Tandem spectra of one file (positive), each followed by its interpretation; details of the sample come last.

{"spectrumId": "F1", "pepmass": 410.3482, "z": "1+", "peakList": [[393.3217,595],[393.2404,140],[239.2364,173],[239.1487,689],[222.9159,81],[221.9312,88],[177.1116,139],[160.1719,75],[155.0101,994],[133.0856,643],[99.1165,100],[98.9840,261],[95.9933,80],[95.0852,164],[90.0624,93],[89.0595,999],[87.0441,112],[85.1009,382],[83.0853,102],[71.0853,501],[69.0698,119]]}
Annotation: [M+NH4]+ of C21H44O6; a weak lead is 2-[2-[2-[2-(2-undecoxyethoxy)ethoxy]ethoxy]ethoxy]ethanol, CCCCCCCCCCCOCCOCCOCCOCCOCCO or something close to it. Eluted at 2.3 min. Collision energy 35.
Peak assignments: 393.3217 = C21H45O6+ | 239.1487 = C10H23O6+ | 99.1165 = C7H15+ | 95.0852 = C7H11+ | 87.0441 = C4H7O2+ | 85.1009 = C6H13+ | 83.0853 = C6H11+ | 71.0853 = C5H11+ | 69.0698 = C5H9+
Candidates for C21H44O6 [M+NH4]+, with the chance of each: 2-[2-[2-[2-(2-undecoxyethoxy)ethoxy]ethoxy]ethoxy]ethanol, CCCCCCCCCCCOCCOCCOCCOCCOCCO: 0.58 | CC(C)CCCCCCCCOCCOCCOCCOCCOCCO: 0.05 | none of these: 0.37

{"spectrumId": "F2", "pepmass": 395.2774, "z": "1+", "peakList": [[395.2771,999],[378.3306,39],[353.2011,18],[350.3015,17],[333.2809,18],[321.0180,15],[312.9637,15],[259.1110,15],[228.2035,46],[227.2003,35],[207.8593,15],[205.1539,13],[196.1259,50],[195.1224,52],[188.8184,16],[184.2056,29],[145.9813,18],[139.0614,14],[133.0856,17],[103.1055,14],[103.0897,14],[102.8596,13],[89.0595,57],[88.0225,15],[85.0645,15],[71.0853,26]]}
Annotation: Best ion formula, uncertain: C21H40NaO5+. This scan alone may not settle the call. Eluted at 2.3 min. Collision energy 35.

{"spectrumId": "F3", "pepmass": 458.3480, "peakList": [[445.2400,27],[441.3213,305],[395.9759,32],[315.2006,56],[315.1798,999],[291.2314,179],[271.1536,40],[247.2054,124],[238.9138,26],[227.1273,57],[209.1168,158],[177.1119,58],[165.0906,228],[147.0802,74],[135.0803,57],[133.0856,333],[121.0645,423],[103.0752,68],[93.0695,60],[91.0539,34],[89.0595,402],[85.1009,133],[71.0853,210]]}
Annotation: [M+NH4]+ of C25H44O6; a weak lead is CCCCCCCCCc1ccc(OCCOCCOCCOCCOCCO)cc1 or something close to it. Class: Benzene and substituted derivatives. Eluted at 2.3 min. Collision energy 35.
Peak assignments: 441.3213 = C25H45O6+ | 315.1798 = C16H27O6+ | 271.1536 = C14H23O5+ | 247.2054 = C17H27O+ | 227.1273 = C12H19O4+ | 209.1168 = C12H17O3+ | 165.0906 = C10H13O2+ | 147.0802 = C10H11O+ | 135.0803 = C9H11O+ | 121.0645 = C8H9O+ | 103.0752 = C5H11O2+ | 93.0695 = C7H9+ | 85.1009 = C6H13+ | 71.0853 = C5H11+
Candidates for C25H44O6 [M+NH4]+, with the chance of each: CCCCCCC(C)(C)c1ccc(OCCOCCOCCOCCOCCO)cc1: 0.28 | CCCCCCCCCc1ccc(OCCOCCOCCOCCOCCO)cc1: 0.14 | none of these: 0.58

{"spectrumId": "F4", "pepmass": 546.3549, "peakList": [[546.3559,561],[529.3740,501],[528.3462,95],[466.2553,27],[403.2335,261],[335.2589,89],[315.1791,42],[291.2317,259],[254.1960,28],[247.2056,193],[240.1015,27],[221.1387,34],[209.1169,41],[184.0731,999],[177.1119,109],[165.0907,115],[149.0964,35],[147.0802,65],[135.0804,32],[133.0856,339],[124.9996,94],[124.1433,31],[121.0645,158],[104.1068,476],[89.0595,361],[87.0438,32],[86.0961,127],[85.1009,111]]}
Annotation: Fragments with one fitting formula: 133.0856 C6H13O3+, 121.0645 C8H9O+, 104.1068 C5H14NO+, 89.0595 C4H9O2+, 86.0961 C5H12N+, 85.1009 C6H13+. Often a marker: 133.0856 (polyethylene glycol unit), 104.1068 (choline), 89.0595 (polyethylene glycol unit); isomers are possible. The spectrum may be mixed. Eluted at 2.3 min. Collision energy 35.

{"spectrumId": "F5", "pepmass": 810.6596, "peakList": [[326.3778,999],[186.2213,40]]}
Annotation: Best ion formula, uncertain: C51H88NO6+. This scan alone may not settle the call. Eluted at 2.3 min. Collision energy 35.
Peak assignments: 326.3778 = C22H48N+

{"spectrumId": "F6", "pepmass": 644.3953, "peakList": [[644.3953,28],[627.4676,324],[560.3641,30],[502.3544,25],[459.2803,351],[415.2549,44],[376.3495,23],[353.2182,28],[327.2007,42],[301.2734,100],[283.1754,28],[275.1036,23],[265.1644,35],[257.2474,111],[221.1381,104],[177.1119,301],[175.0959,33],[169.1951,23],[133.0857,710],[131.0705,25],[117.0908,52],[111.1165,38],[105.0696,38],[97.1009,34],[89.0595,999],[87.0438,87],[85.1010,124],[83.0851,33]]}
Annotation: Fragments with one fitting formula: 133.0857 C6H13O3+, 117.0908 C6H13O2+, 89.0595 C4H9O2+, 87.0438 C4H7O2+, 85.1010 C6H13+. Often a marker: 133.0857 (polyethylene glycol unit), 89.0595 (polyethylene glycol unit); isomers are possible. Eluted at 2.3 min. Collision energy 35.

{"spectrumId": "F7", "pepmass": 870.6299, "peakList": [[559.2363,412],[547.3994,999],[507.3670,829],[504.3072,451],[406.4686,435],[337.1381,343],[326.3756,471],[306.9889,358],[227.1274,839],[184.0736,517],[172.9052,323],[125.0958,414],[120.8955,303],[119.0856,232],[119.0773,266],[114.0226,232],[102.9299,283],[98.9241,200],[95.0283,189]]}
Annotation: Fragments with one fitting formula: 125.0958 C8H13O+, 119.0856 C9H11+. Eluted at 2.3 min. Collision energy 35.

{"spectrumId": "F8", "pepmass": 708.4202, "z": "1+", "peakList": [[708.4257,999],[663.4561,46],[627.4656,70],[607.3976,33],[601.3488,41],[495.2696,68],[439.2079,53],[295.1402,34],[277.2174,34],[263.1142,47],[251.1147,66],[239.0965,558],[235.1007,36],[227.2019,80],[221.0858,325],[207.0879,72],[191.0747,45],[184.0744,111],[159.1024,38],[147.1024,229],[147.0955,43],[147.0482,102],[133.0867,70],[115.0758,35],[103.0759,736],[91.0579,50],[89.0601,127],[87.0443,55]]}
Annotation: Fragments with one fitting formula: 89.0601 C4H9O2+, 87.0443 C4H7O2+. Often a marker: 89.0601 (polyethylene glycol unit); isomers are possible. Eluted at 2.3 min. Collision energy 35.

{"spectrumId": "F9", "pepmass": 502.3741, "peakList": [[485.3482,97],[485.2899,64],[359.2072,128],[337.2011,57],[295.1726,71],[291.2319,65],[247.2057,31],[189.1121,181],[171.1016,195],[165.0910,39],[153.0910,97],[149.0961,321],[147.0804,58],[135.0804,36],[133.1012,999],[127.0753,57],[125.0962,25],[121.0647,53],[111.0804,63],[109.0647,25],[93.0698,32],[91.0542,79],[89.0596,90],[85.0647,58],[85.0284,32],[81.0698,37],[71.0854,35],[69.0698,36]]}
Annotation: Best ion formula, uncertain: C27H52NO7+. The spectrum may be mixed. Eluted at 2.3 min. Collision energy 35.
Peak assignments: 485.3482 = C27H49O7+ | 189.1121 = C9H17O4+ | 171.1016 = C9H15O3+ | 153.0910 = C9H13O2+ | 149.0961 = C10H13O+ | 147.0804 = C10H11O+ | 133.1012 = C10H13+ | 127.0753 = C7H11O2+ | 121.0647 = C8H9O+ | 111.0804 = C7H11O+ | 91.0542 = C7H7+ | 85.0647 = C5H9O+
Candidates for C27H48O7 [M+NH4]+, with the chance of each: CCCCCCCCCc1ccc(OCCOCCOCCOCCOCCOCCO)cc1: 0.41 | none of these: 0.59

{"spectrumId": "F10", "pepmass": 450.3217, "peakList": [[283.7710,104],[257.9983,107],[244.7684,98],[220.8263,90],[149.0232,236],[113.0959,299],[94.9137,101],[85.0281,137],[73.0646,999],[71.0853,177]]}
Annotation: Best ion formula, uncertain: C26H44NO5+. Eluted at 2.3 min. Collision energy 35.
Peak assignments: 149.0232 = C8H5O3+ | 113.0959 = C7H13O+ | 85.0281 = C4H5O2+ | 73.0646 = C4H9O+ | 71.0853 = C5H11+
Candidates for C26H40O5 [M+NH4]+, with the chance of each: 2-octadecanoyloxycarbonylbenzoic acid, CCCCCCCCCCCCCCCCCC(=O)OC(=O)c1ccccc1C(=O)O: 0.09 | 4-octadecanoyloxycarbonylbenzoic acid, CCCCCCCCCCCCCCCCCC(=O)OC(=O)c1ccc(C(=O)O)cc1: 0.03 | none of these: 0.88

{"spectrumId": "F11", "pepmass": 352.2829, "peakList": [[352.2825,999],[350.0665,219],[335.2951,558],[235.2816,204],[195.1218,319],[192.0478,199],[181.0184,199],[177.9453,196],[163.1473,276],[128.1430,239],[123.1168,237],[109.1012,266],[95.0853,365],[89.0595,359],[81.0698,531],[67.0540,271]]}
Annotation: Best ion formula, uncertain: C21H38NO3+. This scan alone may not settle the call. Eluted at 2.4 min. Collision energy 35.
Peak assignments: 352.2825 = precursor | 163.1473 = C12H19+ | 128.1430 = C8H18N+ | 123.1168 = C9H15+ | 109.1012 = C8H13+ | 95.0853 = C7H11+ | 81.0698 = C6H9+ | 67.0540 = C5H7+

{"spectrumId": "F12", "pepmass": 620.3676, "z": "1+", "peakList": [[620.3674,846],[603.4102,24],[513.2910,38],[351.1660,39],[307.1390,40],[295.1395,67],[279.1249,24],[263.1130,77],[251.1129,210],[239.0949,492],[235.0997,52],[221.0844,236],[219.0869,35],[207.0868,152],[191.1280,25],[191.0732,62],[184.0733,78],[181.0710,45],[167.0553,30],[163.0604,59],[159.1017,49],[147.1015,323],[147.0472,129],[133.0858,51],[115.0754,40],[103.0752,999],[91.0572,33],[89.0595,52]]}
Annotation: Fragments with one fitting formula: 147.1015 C7H15O3+, 133.0858 C6H13O3+, 103.0752 C5H11O2+, 89.0595 C4H9O2+. Eluted at 2.4 min. Collision energy 35.

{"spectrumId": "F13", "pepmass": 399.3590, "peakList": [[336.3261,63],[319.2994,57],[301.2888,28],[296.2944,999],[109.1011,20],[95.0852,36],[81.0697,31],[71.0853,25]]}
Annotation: [M+H]+ of C23H46N2O3; probably pendecamaine, CCCCCCCCCCCCCCCC(=O)NCCC[N+](C)(C)CC(=O)[O-] or a near isomer. Eluted at 2.4 min. Collision energy 35.
Peak assignments: 336.3261 = C22H42NO+ | 319.2994 = C22H39O+ | 296.2944 = C19H38NO+
Candidates for C23H46N2O3 [M+H]+, with the chance of each: pendecamaine, CCCCCCCCCCCCCCCC(=O)NCCC[N+](C)(C)CC(=O)[O-]: 0.80 | none of these: 0.20

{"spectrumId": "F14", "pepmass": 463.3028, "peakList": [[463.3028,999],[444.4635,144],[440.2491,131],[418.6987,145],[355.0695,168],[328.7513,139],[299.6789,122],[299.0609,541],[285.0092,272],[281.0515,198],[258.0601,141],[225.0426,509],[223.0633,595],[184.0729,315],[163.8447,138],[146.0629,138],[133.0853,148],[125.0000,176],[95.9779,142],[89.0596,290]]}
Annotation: Fragments with one fitting formula: 133.0853 C6H13O3+, 89.0596 C4H9O2+. Often a marker: 133.0853 (polyethylene glycol unit), 89.0596 (polyethylene glycol unit); isomers are possible. Eluted at 2.4 min. Collision energy 35.

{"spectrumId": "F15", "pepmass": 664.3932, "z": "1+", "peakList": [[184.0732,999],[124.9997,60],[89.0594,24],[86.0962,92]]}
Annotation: Fragments with one fitting formula: 86.0962 C5H12N+. Candidate ion formulas, none certain: C36H55N3NaO7+ (100% of fragment height). Eluted at 2.4 min. Collision energy 35.

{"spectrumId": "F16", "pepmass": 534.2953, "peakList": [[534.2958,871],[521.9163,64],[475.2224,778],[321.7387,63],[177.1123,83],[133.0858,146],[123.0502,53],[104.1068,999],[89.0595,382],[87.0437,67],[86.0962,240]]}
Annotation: Tentatively the lipid LPC 16:0 (C24H50NO7P, [M+K]+). Another ion of the same compound would help confirm this. The spectrum may be mixed. Eluted at 2.4 min. Collision energy 35.
Peak assignments: 534.2958 = precursor | 475.2224 = C21H41KO7P+ | 104.1068 = C5H14NO+ | 87.0437 = C4H7O2+ | 86.0962 = C5H12N+

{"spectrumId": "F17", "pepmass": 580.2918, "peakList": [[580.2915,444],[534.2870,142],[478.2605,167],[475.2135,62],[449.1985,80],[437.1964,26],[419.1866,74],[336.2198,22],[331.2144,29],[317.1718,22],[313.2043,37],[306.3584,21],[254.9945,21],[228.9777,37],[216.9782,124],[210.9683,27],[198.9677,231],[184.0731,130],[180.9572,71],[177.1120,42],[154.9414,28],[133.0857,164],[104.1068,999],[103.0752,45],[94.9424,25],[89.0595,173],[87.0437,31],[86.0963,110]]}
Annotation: Losses from the precursor: CH2O2 to 534.2870. Fragments with one fitting formula: 133.0857 C6H13O3+, 104.1068 C5H14NO+, 89.0595 C4H9O2+, 86.0963 C5H12N+. Often a marker: 133.0857 (polyethylene glycol unit), 104.1068 (choline), 89.0595 (polyethylene glycol unit); isomers are possible. Eluted at 2.4 min. Collision energy 35.

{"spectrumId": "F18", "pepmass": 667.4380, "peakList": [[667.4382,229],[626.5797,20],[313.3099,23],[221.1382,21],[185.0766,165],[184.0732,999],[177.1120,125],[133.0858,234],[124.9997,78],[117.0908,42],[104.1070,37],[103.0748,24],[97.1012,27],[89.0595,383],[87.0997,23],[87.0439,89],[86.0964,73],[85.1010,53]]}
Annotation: Tentatively the lipid PC 25:1;O2 (C33H64NO10P, [M+H]+). What was isolated is the M+1 isotope of that ion. The spectrum may be mixed. Eluted at 2.4 min. Collision energy 35.

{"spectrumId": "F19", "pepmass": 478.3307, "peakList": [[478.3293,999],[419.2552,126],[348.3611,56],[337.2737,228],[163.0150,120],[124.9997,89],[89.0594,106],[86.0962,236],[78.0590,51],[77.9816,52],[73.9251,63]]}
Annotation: The ion is C24H49NO6P+. Class: Glycerophospholipids. Eluted at 2.4 min. Collision energy 35.
Peak assignments: 478.3293 = precursor | 419.2552 = C21H40O6P+ | 337.2737 = C21H37O3+ | 163.0150 = C5H8O4P+ | 124.9997 = C2H6O4P+ | 86.0962 = C5H12N+

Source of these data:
Sample origin: Homo sapiens
MS platform: Obitrap ID-X Tribrid
Sample: method: reversed-phase C18, positive ESI, lipidomics; clinical group: deceased body donor; material: tibial bone; decomposition stage: Fresh; time: 2-10 days (fresh, pre-placement)
Project: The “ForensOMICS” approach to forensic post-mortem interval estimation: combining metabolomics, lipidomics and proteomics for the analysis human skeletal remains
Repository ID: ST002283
